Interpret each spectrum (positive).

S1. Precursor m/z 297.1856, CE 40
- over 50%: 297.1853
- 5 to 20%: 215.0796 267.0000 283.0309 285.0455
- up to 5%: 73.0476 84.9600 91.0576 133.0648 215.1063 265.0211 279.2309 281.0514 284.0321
Best ion formula, uncertain: C20H25O2+. This spectrum alone may not be enough to confirm it. Eluted at 6.8 min.

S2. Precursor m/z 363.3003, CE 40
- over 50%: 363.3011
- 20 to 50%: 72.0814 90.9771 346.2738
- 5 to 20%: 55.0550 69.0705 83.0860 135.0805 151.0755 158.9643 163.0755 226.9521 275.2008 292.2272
C22H39N2O2+; most likely C22H38N2O2 as [M+H]+. No structure assigned. This scan alone may not settle the call. The spectrum may be mixed. Eluted at 6.8 min.
Fragment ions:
- 55.0550 C4H7+
- 69.0705 C5H9+
- 72.0814 C4H10N+
- 83.0860 C6H11+
- 135.0805 C9H11O+
- 151.0755 C9H11O2+
- 163.0755 C10H11O2+
- 275.2008 C18H27O2+ loss of C4H12N2
- 292.2272 C18H30NO2+ loss of C4H9N
- 346.2738 C22H36NO2+ loss of NH3
- 363.3011 C22H39N2O2+ precursor

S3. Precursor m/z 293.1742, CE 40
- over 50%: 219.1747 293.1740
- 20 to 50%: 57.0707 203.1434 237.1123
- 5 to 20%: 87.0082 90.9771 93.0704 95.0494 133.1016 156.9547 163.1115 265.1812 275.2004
Best ion formula, uncertain: C17H25O4+. Eluted at 6.8 min.
Fragment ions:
- 57.0707 C4H9+
- 87.0082 C3H3O3+
- 93.0704 C7H9+
- 95.0494 C6H7O+ loss of C11H18O3
- 133.1016 C10H13+ loss of C7H12O4
- 163.1115 C11H15O+ loss of C6H10O3
- 203.1434 C14H19O+ loss of C3H6O3
- 219.1747 C15H23O+ loss of C2H2O3
- 237.1123 C13H17O4+ loss of C4H8
- 265.1812 C16H25O3+ loss of CO
- 293.1740 C17H25O4+ precursor

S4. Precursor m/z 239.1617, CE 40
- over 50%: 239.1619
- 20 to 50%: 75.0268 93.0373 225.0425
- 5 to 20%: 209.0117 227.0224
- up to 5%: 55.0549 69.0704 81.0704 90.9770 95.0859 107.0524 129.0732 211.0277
Reads as siloxane background ion. This scan alone may not settle the call. The spectrum may be mixed. Eluted at 6.8 min.

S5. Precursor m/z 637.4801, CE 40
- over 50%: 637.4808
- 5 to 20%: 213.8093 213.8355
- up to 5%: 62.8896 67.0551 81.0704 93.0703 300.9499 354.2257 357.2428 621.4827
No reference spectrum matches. Formula: undetermined. Low-mass fragments fit 93.0703 C7H9+, 81.0704 C6H9+, 67.0551 C5H7+. Eluted at 6.8 min.

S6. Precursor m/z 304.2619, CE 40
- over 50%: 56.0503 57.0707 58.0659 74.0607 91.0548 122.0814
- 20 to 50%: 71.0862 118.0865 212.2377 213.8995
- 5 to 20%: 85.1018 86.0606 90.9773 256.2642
Composition C18H35NNaO+; not identified further. Another ion of the same compound would help confirm this. The spectrum may be mixed. Eluted at 6.8 min.
Fragment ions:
- 56.0503 C3H6N+
- 57.0707 C4H9+
- 58.0659 C3H8N+
- 71.0862 C5H11+
- 74.0607 C3H8NO+
- 85.1018 C6H13+
- 86.0606 C4H8NO+
- 91.0548 C7H7+
- 212.2377 C14H30N+ loss of C4H5NaO
- 256.2642 C16H34NO+ loss of C2HNa

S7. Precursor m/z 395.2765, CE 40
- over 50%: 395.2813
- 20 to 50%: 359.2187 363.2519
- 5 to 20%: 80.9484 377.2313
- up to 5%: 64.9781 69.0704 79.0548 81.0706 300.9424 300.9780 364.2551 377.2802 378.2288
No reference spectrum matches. Formula: undetermined. Neutral losses: CH4O to 363.2519. Low-mass fragments fit 81.0706 C6H9+, 79.0548 C6H7+, 69.0704 C5H9+. The spectrum may be mixed. Eluted at 6.8 min.

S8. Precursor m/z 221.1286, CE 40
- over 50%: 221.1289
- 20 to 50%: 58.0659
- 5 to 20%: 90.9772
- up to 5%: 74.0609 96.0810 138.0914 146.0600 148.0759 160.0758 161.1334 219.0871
[M+H]+ of C12H16N2O2; best candidate, uncertain: O=c1cccc2n1CC1CC2CN(CO)C1. Eluted at 6.8 min.
Fragment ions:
- 58.0659 C3H8N+ loss of C9H9NO2
- 74.0609 C3H8NO+ loss of C9H9NO
- 148.0759 C9H10NO+ loss of C3H7NO
- 160.0758 C10H10NO+ loss of C2H7NO
- 221.1289 C12H17N2O2+ precursor
Possible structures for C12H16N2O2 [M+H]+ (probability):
- O=c1cccc2n1CC1CC2CN(CO)C1 0.52
- CN1CC2CC(C1)C(O)n1c2cccc1=O 0.06
- something else 0.42

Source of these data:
Species: Triticum aestivum
Mass spectrometer: Thermo Q Exactive HF-X Orbitrap
Run details: strain: Zhengmai 7698; method: positive polarity, C18; material: grain; extract: 80% methanol; chromatography: Reversed phase; Thermo Hypersil GOLD C18 (100 x 2.1mm, 1.9um); sample source: wheat grains
Study: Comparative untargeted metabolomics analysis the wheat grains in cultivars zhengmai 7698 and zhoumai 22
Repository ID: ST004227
